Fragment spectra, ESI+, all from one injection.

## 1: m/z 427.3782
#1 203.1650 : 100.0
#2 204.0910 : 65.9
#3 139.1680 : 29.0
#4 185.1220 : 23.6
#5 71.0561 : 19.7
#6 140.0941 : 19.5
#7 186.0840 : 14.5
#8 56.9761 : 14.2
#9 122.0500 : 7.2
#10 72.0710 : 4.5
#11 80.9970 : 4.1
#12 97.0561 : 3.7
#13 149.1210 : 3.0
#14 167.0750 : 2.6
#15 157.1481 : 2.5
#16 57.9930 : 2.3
Ion formula C26H51O4+; adduct and structure open. A better scan would help confirm this. Some main peaks are unassigned, so the spectrum may be mixed. Elutes at 2170 s.

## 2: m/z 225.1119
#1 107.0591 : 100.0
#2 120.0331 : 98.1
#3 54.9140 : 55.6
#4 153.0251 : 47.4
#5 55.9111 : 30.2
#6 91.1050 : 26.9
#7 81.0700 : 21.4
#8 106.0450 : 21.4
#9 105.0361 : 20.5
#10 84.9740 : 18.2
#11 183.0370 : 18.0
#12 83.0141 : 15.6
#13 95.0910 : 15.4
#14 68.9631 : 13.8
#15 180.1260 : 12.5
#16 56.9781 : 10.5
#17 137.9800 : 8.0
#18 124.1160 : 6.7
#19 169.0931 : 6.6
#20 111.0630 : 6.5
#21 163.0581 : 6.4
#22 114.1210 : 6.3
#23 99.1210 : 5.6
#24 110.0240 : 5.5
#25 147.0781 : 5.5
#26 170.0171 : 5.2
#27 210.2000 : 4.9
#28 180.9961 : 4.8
Ion formula C12H17O4+; adduct and structure open. A better scan would help confirm this. Some main peaks are unassigned, so the spectrum may be mixed. Elutes at 2170 s.

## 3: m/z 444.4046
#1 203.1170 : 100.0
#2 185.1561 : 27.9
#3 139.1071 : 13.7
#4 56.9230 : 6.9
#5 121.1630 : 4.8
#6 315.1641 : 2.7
Ion formula C26H54NO4+; adduct and structure open. A better scan would help confirm this. Elutes at 2170 s.

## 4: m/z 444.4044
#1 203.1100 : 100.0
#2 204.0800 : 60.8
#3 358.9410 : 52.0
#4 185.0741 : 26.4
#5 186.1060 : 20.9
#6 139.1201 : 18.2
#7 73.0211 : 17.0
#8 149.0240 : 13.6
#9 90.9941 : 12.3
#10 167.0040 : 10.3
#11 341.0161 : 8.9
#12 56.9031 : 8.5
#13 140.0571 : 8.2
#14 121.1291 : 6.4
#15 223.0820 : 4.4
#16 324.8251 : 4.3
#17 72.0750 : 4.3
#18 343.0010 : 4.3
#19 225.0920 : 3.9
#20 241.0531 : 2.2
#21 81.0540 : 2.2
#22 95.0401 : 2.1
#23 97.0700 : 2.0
Tentative composition C26H54NO4+. Some main peaks are unassigned, so the spectrum may be mixed. Elutes at 2171 s.

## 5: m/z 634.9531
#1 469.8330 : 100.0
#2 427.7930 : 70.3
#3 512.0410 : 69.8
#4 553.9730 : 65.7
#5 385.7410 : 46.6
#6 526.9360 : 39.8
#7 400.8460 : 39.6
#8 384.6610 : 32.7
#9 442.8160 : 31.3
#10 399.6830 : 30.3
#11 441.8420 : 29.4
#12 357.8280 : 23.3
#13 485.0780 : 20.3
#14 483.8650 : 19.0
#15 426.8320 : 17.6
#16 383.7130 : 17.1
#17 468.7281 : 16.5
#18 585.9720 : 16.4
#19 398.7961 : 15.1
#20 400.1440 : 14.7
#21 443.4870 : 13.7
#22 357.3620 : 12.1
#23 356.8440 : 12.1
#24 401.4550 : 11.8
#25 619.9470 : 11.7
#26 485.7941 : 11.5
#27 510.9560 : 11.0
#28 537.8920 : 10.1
Likely inorganic or metal-containing ion. Confidence 0.65. Elutes at 2170 s.

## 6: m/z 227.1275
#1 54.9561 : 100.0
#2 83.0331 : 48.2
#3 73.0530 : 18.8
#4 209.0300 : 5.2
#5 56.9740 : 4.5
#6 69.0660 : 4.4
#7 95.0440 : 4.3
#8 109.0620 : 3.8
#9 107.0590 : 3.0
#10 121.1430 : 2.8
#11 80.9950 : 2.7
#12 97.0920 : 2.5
Ion formula C12H19O4+; adduct and structure open. A better scan would help confirm this. Some main peaks are unassigned, so the spectrum may be mixed. Elutes at 2170 s.

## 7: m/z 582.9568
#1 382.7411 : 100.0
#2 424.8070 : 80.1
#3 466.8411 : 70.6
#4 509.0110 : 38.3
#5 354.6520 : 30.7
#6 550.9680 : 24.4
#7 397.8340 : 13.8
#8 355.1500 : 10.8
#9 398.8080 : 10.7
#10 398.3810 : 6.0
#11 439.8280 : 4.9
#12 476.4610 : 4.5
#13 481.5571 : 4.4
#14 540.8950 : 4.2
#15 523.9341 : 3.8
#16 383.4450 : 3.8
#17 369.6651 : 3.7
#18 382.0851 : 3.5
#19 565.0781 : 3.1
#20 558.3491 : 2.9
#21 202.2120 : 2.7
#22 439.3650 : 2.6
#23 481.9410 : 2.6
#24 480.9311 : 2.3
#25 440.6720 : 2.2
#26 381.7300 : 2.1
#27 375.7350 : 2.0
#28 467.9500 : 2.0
Likely inorganic or metal-containing ion. Confidence 0.65. Elutes at 2169 s.

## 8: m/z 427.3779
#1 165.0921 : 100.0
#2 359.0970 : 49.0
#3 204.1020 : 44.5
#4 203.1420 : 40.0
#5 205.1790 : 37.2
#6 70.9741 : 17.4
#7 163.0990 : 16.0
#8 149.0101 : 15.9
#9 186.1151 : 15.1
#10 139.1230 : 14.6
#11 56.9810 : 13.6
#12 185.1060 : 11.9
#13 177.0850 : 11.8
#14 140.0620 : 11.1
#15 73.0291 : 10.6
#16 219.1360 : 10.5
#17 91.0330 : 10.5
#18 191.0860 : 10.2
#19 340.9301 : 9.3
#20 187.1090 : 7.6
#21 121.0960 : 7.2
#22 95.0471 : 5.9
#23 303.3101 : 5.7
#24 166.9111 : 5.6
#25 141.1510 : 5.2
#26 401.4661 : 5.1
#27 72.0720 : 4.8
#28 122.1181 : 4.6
Ion formula C26H51O4+; adduct and structure open. A better scan would help confirm this. Some main peaks are unassigned, so the spectrum may be mixed. Elutes at 2171 s.

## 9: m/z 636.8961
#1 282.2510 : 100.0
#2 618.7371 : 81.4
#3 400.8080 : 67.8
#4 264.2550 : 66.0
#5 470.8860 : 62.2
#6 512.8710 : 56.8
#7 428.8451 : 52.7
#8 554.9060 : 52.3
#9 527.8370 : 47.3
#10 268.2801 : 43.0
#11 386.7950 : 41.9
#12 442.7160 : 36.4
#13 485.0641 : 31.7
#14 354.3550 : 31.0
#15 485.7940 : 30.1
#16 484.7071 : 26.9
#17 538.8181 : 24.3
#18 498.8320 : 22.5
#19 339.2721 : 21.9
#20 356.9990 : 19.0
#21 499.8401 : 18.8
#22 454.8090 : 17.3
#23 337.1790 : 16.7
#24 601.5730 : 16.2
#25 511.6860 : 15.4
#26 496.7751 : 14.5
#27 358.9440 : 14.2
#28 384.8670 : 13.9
Likely inorganic or metal-containing ion. Confidence 0.65. Elutes at 2170 s.

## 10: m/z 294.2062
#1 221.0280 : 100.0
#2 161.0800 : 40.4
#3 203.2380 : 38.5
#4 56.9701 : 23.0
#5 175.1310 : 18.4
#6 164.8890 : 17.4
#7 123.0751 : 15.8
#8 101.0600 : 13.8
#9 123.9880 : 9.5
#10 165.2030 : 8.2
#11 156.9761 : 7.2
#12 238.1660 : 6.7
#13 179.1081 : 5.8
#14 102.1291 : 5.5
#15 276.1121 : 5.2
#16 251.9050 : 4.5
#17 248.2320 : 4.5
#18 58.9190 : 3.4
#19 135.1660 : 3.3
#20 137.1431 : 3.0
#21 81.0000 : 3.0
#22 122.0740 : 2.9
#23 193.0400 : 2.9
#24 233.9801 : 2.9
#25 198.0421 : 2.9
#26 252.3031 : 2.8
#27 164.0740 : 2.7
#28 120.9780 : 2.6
Tentative composition C17H28NO3+. Some main peaks are unassigned, so the spectrum may be mixed. Elutes at 2170 s.

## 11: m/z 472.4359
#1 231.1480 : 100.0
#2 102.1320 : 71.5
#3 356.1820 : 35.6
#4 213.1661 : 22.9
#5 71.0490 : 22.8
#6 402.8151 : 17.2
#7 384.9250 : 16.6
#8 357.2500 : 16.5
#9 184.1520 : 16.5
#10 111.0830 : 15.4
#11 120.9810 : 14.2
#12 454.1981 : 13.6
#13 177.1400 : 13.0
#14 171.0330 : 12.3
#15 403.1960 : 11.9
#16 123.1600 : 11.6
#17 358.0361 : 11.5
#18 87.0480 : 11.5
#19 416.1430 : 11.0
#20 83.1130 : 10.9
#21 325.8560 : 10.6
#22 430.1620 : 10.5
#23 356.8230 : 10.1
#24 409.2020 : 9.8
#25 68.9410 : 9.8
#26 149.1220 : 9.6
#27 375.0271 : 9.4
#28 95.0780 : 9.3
Unassigned. Elutes at 2170 s.

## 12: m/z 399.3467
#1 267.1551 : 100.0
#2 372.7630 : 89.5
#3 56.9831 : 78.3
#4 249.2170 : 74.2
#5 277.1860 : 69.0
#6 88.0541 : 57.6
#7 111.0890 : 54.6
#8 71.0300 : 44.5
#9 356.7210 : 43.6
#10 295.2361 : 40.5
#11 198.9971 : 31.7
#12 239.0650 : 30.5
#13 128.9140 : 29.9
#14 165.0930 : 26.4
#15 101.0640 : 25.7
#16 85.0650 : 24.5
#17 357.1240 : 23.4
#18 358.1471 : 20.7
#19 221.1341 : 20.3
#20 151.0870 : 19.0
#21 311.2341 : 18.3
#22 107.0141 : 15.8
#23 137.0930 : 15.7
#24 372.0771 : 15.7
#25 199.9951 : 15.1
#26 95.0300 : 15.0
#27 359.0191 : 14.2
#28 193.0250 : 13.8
Tentative composition C24H47O4+. Some main peaks are unassigned, so the spectrum may be mixed. Elutes at 2170 s.

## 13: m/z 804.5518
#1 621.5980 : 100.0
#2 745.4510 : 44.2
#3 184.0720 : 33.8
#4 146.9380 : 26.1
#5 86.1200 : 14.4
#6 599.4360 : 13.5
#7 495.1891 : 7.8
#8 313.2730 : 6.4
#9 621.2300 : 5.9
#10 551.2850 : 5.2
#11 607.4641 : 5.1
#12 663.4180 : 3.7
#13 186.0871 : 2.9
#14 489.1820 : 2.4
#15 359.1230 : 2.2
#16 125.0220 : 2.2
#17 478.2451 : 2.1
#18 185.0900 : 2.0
Ion formula C44H80NNaO8P+; adduct and structure open. A better scan would help confirm this. Elutes at 2170 s.

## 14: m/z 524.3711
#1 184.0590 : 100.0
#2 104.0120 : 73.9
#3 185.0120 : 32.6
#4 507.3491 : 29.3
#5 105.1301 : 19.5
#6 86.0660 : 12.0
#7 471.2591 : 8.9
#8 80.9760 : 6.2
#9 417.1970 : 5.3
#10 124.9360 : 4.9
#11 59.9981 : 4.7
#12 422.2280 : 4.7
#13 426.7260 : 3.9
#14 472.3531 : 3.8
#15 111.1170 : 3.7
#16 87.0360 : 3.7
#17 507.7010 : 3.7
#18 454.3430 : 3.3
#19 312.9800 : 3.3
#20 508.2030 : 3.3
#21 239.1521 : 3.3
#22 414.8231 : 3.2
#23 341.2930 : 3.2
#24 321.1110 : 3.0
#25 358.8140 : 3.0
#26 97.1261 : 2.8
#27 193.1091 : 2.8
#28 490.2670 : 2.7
Tentative composition C26H55NO7P+. Confidence 0.54. Elutes at 2170 s.
Annotated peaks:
- 184.0590 = C8H10NO4+

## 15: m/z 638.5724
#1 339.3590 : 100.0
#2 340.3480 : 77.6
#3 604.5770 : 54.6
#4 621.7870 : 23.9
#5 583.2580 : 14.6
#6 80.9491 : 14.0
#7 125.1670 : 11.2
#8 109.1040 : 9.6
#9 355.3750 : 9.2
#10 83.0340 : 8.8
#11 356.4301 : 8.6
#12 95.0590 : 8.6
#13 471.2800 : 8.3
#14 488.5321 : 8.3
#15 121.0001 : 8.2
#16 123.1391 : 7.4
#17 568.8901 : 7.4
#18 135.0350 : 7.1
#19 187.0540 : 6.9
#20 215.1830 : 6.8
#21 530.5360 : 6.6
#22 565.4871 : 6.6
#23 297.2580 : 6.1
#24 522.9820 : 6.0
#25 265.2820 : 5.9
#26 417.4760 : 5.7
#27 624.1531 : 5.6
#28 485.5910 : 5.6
Tentative composition C39H76NO5+. Some main peaks are unassigned, so the spectrum may be mixed. Elutes at 2171 s.

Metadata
Species: Homo sapiens
MS platform: Orbitrap Eclipse
Study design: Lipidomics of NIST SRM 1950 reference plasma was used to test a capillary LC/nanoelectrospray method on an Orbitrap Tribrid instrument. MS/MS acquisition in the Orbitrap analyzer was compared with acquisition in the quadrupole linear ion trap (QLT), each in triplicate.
Method: MS/MS in quadrupole linear ion trap
Material: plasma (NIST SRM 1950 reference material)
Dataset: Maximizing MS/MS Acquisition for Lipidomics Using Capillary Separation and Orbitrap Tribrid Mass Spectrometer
